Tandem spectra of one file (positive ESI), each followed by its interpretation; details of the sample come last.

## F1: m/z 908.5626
MAIN PEAKS	326.061,609.523,601.518,908.562 [C47H84NNaO12P+ precursor],602.523,290.041 [C8H14NNaO7P+],308.051,703.469,188.092 [C8H14NO4+],279.270 [C19H35O+],220.038,610.524,164.009 [C2H8NNaO4P+],327.066,872.544,603.523
OTHER PEAKS	704.466 [C40H67NO7P+],206.019 [C4H10NNaO5P+],746.506,268.056 [C6H16NNaO7P+],228.085 [C8H15NNaO5+],305.285 [C21H37O+],828.551 [C46H80NNaO8P+ (CH4O4 lost)],588.314,109.102 [C8H13+],291.049,95.086 [C7H11+],361.271 [C21H38NaO3+]
Which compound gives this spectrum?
Tentatively CCCCCC=CCC=CCC=CCC=CCCCC(=O)OC(COC=CCCCCCCCCCCCCCC)COP(=O)(O)OCCNCC1(O)OCC(O)C(O)C1O or a related isomer (C47H84NO12P, [M+Na]+). Observed at 10.8 min.
Candidates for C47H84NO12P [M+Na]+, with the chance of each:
- 0.61 CCCCCC=CCC=CCC=CCC=CCCCC(=O)OC(COC=CCCCCCCCCCCCCCC)COP(=O)(O)OCCNCC1(O)OCC(O)C(O)C1O
- 0.39 something else

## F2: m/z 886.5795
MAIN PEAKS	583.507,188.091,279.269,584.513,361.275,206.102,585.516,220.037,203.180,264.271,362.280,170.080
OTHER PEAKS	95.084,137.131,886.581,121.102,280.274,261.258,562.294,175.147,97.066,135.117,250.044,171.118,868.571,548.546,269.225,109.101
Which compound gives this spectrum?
The ion is C47H85NO12P+. Observed at 10.7 min.

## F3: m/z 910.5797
MAIN PEAKS	607.508,608.515,326.061,188.093 [C8H14NO4+],826.534,560.274 [C27H45O10P+•],609.518,109.101 [C8H13+],562.297,359.260 [C23H35O3+],220.037 [C7H11NO5P+],305.287,201.162,206.021 [C6H9NO5P+],361.276 [C26H35N+•],95.085 [C7H11+]
OTHER PEAKS	152.073,121.104,147.118 [C11H15+],122.059,81.070 [C6H9+],290.039,107.086 [C8H11+],133.102 [C10H13+],303.269 [C21H35O+],910.575 [C49H85NO12P+ precursor],308.054 [C10H15NO8P+],304.081 [C8H19NO9P+]
Best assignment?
Ion formula probably C49H85NO12P+. A better scan would help confirm this. Observed at 10.4 min.
Candidates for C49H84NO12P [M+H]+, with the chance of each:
- 0.36 CCC=CCC=CCC=CCC=CCC=CCC=CCCC(=O)OC(COC=CCCCCCCCCCCCCCC)COP(=O)(O)OCCNCC1(O)OCC(O)C(O)C1O
- 0.64 something else

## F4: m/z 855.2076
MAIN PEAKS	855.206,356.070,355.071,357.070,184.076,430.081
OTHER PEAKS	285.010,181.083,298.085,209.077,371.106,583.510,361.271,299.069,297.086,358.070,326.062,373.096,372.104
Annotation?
Likely siloxane background ion. A better scan would help confirm this. Observed at 11.1 min.

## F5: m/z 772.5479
MAIN PEAKS	184.073 [C5H15NO4P+],772.548 [C42H79NO9P+ precursor]
OTHER PEAKS	185.077,264.270,756.553
Annotation?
Likely the lipid PC 34:3;O (C42H78NO9P, [M+H]+). Observed at 10.0 min.

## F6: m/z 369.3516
MAIN PEAKS	147.117 [C11H15+],161.132 [C12H17+],135.117 [C10H15+],369.353 [C27H45+ precursor],133.102 [C10H13+],109.101 [C8H13+],119.086 [C9H11+],95.086 [C7H11+],149.132,175.148 [C13H19+ (C14H26 lost)],215.179 [C16H23+ (C11H22 lost)],105.070 [C8H9+],107.086 [C8H11+],81.070 [C6H9+],97.101 [C7H13+],201.165 [C15H21+ (C12H24 lost)],121.102 [C9H13+],203.178,243.211 [C18H27+ (C9H18 lost)],189.162,93.070 [C7H9+],159.118 [C12H15+],187.148 [C14H19+ (C13H26 lost)],148.119,91.054 [C7H7+]
OTHER PEAKS	229.196 [C17H25+ (C10H20 lost)],163.148 [C12H19+],137.133 [C10H17+]
What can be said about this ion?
Tentatively 5beta-cholestane-3alpha,7alpha-diol, CC(C)CCCC(C)C1CCC2C3C(O)CC4CC(O)CCC4(C)C3CCC12C or a related isomer (C27H48O2, [M+H-2H2O]+). Likely class: Steroids and steroid derivatives. Observed at 11.1 min.
Candidates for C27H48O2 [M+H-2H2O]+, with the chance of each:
- 0.13 5-beta-cholestan-3-beta,6-beta-diol, CC(C)CCCC(C)C1CCC2C3CC(O)C4CC(O)CCC4(C)C3CCC12C
- 0.06 CC(C)CCCC(C)C1CCC2C3CCC4CC(O)CC(O)C4(C)C3CCC12C
- 0.05 5beta-cholestane-3alpha,7alpha-diol, CC(C)CCCC(C)C1CCC2C3C(O)CC4CC(O)CCC4(C)C3CCC12C
- 0.05 5alpha-Hydroxycholesterol, CC(C)CCCC(C)C1CCC2C3CCC4(O)CC(O)CCC4(C)C3CCC12C
- 0.71 something else

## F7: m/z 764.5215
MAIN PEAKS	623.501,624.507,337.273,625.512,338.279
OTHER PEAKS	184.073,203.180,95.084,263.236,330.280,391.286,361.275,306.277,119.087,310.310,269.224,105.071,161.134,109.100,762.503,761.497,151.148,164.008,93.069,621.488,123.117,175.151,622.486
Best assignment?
The ion is C43H75NO8P+. Observed at 10.5 min.

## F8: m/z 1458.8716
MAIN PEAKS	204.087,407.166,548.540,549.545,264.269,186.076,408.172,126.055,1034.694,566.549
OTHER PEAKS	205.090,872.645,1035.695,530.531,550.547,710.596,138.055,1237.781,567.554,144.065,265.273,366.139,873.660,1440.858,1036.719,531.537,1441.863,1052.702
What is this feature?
By mass alone: 138.055 C7H8NO2+, 126.055 C6H8NO2+. Observed at 10.0 min.

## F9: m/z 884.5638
MAIN PEAKS	581.493,279.269 [C19H35O+],582.497,188.092 [C8H14NO4+],359.258 [C23H35O3+],560.275 [C27H45O10P+•],280.272,220.036 [C11H8O5+•],583.498
OTHER PEAKS	121.101 [C9H13+],561.281,800.523 [C46H75NO8P+ (CH8O4 lost)],135.116 [C10H15+],206.103 [C8H16NO5+],152.071 [C8H10NO2+],122.060 [C7H8NO+],81.070 [C6H9+],107.087 [C8H11+],884.567 [C47H83NO12P+ precursor],830.544,95.087,849.553,105.070 [C8H9+],201.164 [C15H21+],801.528 [C43H78O11P+ (C4H5NO lost)],131.085 [C10H11+],283.020,866.550
What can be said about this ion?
Ion C47H83NO12P+, likely [M+H]+ of C47H82NO12P; structure open. Observed at 10.3 min.
Candidates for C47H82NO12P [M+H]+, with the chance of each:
- 0.17 CCC=CCC=CCC=CCC=CCC=CCCCC(=O)OC(COC=CCCCCCCCCCCCCCC)COP(=O)(O)OCCNCC1(O)OCC(O)C(O)C1O (in silico)
- 0.83 something else

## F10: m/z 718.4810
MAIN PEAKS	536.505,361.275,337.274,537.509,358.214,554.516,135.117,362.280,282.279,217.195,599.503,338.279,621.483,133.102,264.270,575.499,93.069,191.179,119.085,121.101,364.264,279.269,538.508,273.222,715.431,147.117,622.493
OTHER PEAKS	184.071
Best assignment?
By mass alone: 147.117 C11H15+, 135.117 C10H15+, 133.102 C10H13+, 121.101 C9H13+, 119.085 C9H11+. Observed at 10.2 min.

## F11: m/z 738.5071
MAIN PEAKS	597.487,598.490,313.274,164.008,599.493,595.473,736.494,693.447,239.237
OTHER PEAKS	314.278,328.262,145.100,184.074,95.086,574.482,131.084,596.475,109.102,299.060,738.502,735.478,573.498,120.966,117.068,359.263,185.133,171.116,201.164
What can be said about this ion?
The ion is C41H73NO8P+. Observed at 10.7 min.

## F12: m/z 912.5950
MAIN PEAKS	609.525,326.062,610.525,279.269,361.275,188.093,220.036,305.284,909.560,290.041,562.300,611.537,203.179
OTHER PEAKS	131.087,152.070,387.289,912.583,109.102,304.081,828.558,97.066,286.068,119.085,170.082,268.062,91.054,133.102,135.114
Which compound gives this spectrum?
By mass alone: 119.085 C9H11+, 109.102 C8H13+, 91.054 C7H7+. Observed at 11.0 min.

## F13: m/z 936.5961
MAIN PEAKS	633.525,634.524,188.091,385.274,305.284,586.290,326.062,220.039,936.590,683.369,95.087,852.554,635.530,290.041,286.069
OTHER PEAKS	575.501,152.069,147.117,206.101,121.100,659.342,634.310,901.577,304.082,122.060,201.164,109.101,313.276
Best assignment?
By mass alone: 147.117 C11H15+, 122.060 C7H8NO+, 109.101 C8H13+. Observed at 10.6 min.

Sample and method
Source given for the study: food metagenome
Mass spectrometer: maXis
Preparation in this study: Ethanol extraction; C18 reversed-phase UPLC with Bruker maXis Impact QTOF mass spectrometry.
Sample metadata: material: food; method: C18 RP-UPLC, Bruker maXis Impact QTOF; extract: ethanol
Title: ONR - Human Diet - QTOF
